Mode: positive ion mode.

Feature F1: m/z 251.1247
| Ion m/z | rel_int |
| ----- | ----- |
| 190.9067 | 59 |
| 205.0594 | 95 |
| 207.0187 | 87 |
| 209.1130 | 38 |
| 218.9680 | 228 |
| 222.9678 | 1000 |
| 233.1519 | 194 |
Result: Ion formula probably C12H20NaO4+. Another ion of the same compound would help confirm this. Much of the strong signal is not assigned to this ion. It comes off at 9.0 min.

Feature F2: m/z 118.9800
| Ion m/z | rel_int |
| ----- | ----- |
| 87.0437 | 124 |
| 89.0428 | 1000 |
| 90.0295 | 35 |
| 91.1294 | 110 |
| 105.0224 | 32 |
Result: Likely inorganic or metal-containing ion. A better scan would help confirm this. Estimated probability 0.78. It comes off at 9.1 min.

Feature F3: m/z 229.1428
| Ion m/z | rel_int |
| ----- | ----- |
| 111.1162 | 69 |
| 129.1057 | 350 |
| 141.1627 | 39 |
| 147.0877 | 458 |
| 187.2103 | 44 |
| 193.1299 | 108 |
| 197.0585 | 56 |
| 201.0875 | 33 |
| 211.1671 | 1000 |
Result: Ion formula probably C12H21O4+. A better scan would help confirm this. Much of the strong signal is not assigned to this ion. It comes off at 9.2 min.

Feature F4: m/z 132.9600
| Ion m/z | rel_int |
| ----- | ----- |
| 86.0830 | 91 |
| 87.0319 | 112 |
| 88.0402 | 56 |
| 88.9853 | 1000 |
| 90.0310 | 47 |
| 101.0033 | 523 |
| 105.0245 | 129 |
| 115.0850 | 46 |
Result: Likely inorganic or metal-containing ion. A better scan would help confirm this. Estimated probability 0.78. It comes off at 9.3 min.

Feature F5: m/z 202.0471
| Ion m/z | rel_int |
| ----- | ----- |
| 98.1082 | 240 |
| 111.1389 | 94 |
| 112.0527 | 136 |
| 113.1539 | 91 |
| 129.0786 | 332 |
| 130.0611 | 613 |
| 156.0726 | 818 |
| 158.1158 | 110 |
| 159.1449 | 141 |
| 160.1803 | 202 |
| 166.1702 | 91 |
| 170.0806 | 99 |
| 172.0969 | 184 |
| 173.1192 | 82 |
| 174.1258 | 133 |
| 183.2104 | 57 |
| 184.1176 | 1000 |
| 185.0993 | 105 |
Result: Ion formula probably C9H9NNaO3+. Another ion of the same compound would help confirm this. Much of the strong signal is not assigned to this ion. It comes off at 9.4 min.

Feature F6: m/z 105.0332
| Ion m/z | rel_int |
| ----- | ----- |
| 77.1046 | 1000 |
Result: Ion formula probably C7H5O+. A better scan would help confirm this. Much of the strong signal is not assigned to this ion. It comes off at 9.4 min.

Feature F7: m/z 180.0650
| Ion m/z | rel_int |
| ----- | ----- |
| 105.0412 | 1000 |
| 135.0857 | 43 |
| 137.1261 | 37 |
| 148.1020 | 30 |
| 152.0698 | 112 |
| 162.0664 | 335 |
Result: Tentatively Hippuric acid, O=C(O)CNC(=O)c1ccccc1 (C9H9NO3, [M+H]+). A better scan would help confirm this. Estimated probability 0.70. It comes off at 9.5 min.
Annotated peaks: 152.0698: C8H10NO2+ (CO lost)
Structure candidates for C9H9NO3 [M+H]+, most likely first: 70% Hippuric acid, O=C(O)CNC(=O)c1ccccc1; 30% something else

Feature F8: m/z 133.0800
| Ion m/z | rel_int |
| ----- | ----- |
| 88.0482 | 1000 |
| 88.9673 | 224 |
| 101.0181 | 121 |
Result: Ion formula probably C5H13N2S+. A better scan would help confirm this. Much of the strong signal is not assigned to this ion. It comes off at 9.7 min.

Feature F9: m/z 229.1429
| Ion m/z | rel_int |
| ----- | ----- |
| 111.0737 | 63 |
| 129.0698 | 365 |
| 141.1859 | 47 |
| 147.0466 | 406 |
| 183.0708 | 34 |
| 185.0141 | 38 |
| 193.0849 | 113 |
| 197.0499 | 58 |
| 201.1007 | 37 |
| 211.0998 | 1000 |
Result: Ion formula probably C12H21O4+. A better scan would help confirm this. Much of the strong signal is not assigned to this ion. It comes off at 9.7 min.

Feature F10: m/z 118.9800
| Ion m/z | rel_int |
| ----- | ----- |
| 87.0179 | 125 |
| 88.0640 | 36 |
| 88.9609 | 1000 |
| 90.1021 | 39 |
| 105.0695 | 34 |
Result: Likely inorganic or metal-containing ion. A better scan would help confirm this. Estimated probability 0.78. It comes off at 9.9 min.

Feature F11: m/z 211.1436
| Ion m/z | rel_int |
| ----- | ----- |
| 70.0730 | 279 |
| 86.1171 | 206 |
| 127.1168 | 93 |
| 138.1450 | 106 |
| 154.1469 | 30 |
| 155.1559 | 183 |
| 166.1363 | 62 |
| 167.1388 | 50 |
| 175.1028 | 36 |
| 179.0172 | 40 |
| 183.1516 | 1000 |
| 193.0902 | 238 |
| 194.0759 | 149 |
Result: Ion formula probably C11H19N2O2+. A better scan would help confirm this. Much of the strong signal is not assigned to this ion. It comes off at 10.0 min.

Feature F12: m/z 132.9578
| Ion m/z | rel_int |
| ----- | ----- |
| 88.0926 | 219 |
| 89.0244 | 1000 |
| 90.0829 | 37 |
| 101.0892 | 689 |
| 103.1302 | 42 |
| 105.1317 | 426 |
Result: Likely inorganic or metal-containing ion. A better scan would help confirm this. Estimated probability 0.68. It comes off at 10.0 min.

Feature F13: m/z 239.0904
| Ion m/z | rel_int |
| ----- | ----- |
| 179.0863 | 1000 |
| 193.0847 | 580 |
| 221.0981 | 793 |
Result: Ion formula probably C12H15O5+. A better scan would help confirm this. Much of the strong signal is not assigned to this ion. It comes off at 10.2 min.

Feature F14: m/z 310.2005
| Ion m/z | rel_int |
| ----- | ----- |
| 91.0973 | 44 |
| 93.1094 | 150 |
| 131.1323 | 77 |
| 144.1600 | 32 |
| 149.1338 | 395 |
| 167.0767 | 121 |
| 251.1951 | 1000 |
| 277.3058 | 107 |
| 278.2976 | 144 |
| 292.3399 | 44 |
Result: Ion formula probably C15H29NNaO4+. Another ion of the same compound would help confirm this. Much of the strong signal is not assigned to this ion. It comes off at 10.3 min.

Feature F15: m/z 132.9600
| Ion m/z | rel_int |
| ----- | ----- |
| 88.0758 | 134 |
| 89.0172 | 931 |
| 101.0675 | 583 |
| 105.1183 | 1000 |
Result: Likely inorganic or metal-containing ion. A better scan would help confirm this. Estimated probability 0.78. It comes off at 10.4 min.

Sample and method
Sample origin: Homo sapiens
Instrument: LTQ Orbitrap Velos (Thermo Scientific)
Material: maternal plasma
Study: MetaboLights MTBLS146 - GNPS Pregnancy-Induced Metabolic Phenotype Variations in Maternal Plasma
Tags: Homo sapiens
MassIVE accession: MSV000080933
